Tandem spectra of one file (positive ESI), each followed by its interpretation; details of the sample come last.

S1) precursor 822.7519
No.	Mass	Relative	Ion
1	74.098	1
2	100.114	1
3	101.107	1
4	102.128	16
5	184.073	2	C9H12O4+•
6	521.455	1
7	523.459	2
8	524.475	1
9	542.487	1
10	549.487	2	C35H65O4+
11	566.485	1
12	650.501	1
13	727.586	1
14	734.577	1
15	735.562	1
16	735.590	2
17	745.624	1
18	762.604	1
19	762.655	1
20	763.631	1
21	787.655	1
22	787.779	1
23	805.748	1
24	805.782	2
25	806.569	1
26	819.658	2
27	820.010	1
28	822.741	100
Annotation: Best ion formula, uncertain: C51H100NO6+. Class: Glycerolipids. (p = 0.76). tR 569 s.

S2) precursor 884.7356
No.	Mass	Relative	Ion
1	88.114	5
2	573.488	42	C37H65O4+
3	575.503	70	C37H67O4+
4	601.518	4	C39H69O4+
5	611.468	3	C39H63O5+
6	625.518	7	C41H69O4+
7	867.706	23	C55H95O7+ loss of NH3
8	884.738	100	C55H98NO7+ (precursor)
Annotation: Best ion formula, uncertain: C55H98NO7+. tR 570 s.

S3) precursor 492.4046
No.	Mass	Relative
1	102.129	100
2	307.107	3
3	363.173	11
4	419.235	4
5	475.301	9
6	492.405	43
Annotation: Best ion formula, uncertain: C30H54NO4+. The call may need more than this one scan. tR 571 s.

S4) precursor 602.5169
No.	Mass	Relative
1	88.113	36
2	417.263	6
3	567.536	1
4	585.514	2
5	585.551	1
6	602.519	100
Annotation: Small ions: 88.113 C5H14N+. Ranked ion formulas (unconfirmed): C38H68NO4+ 0.16. tR 571 s.

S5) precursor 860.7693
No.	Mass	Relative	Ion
1	88.113	35
2	547.466	3
3	561.451	4	C35H61O5+
4	573.488	12	C37H65O4+
5	575.504	4
6	601.518	100	C39H69O4+
7	759.572	5
8	843.708	5
Annotation: Best ion formula, uncertain: C54H102NO6+. tR 572 s.

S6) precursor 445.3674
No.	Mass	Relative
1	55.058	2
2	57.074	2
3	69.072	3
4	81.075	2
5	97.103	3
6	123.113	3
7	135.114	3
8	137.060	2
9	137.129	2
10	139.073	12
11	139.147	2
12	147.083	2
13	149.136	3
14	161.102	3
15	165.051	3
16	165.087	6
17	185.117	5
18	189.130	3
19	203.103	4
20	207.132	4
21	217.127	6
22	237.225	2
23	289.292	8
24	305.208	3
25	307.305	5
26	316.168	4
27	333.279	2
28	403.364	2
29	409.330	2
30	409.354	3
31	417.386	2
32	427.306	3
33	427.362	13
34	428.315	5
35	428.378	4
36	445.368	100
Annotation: Best ion formula, uncertain: C29H49O3+. tR 574 s.

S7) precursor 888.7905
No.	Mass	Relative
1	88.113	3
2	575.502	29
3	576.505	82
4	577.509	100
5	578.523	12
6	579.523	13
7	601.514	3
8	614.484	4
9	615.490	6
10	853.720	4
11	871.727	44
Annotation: Composition C56H104NO6+; not identified further. Class: Glycerolipids. What was isolated is the M+2 isotope of that ion. (p = 0.92). tR 583 s.

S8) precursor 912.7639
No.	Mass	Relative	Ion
1	88.114	12
2	575.498	3
3	577.516	7	C37H69O4+
4	599.498	4
5	601.517	46	C39H69O4+
6	603.533	37	C39H71O4+
7	613.480	4	C39H65O5+
8	615.494	2
9	625.515	5
10	877.729	2	C57H97O6+ loss of H2O + NH3
11	895.734	16	C57H99O7+ loss of NH3
12	912.775	100	C57H102NO7+ (precursor)
Annotation: Best ion formula, uncertain: C57H102NO7+. tR 588 s.

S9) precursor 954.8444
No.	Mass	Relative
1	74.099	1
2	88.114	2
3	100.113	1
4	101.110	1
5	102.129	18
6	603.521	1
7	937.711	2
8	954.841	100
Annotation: Small ions: 102.129 C6H16N+, 100.113 C6H14N+. tR 603 s.

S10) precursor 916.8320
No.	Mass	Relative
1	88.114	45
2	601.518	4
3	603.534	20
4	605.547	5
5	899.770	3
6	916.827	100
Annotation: Composition C58H110NO6+; not identified further. tR 608 s.

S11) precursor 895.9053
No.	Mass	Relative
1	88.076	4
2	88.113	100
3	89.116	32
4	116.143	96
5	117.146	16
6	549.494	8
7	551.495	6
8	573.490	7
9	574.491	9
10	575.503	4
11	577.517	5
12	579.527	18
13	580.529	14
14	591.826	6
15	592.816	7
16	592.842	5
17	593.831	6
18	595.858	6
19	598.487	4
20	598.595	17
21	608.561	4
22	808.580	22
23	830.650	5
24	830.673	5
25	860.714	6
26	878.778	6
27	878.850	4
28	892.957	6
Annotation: Small ions: 116.143 C7H18N+, 88.113 C5H14N+. tR 615 s.

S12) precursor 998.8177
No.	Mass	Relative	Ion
1	88.112	1
2	116.143	3
3	117.147	1
4	311.237	1	C22H31O+
5	313.255	1
6	339.292	1
7	367.324	1
8	577.519	1
9	651.536	15	C43H71O4+
10	653.550	9	C43H73O4+
11	671.507	1	C45H67O4+
12	677.545	3
13	697.511	2	C46H67NO4+•
14	699.545	1
15	725.556	1
16	827.727	1	C57H95O3+
17	828.709	1	C52H94NO6+
18	848.759	1
19	853.729	1	C55H97O6+
20	981.766	2
21	981.820	1
22	998.816	100	C65H108NO6+ (precursor)
Annotation: Best ion formula, uncertain: C65H108NO6+. Class: Glycerolipids. A better scan would help confirm this. (p = 0.83). tR 617 s.

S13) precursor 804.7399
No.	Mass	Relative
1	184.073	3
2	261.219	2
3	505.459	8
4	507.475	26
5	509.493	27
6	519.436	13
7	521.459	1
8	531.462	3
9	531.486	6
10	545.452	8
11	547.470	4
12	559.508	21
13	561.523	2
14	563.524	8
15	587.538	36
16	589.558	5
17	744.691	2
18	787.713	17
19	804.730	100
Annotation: Neutral losses: NH3 to 787.713. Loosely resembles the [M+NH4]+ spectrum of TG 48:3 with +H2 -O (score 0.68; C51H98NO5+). tR 617 s.

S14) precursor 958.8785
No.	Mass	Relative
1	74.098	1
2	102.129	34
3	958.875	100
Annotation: Best ion formula, uncertain: C61H116NO6+. A better scan would help confirm this. (p = 0.73). tR 624 s.

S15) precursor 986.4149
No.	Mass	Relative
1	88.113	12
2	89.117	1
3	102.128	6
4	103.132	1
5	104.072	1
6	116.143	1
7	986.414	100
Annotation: Small ions: 116.143 C7H18N+, 102.128 C6H16N+. tR 627 s.

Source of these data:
Organism: Homo sapiens
Method: positive mode
Clinical group: Sudden Infant Death Syndrome
Material: postmortem serum
Dataset: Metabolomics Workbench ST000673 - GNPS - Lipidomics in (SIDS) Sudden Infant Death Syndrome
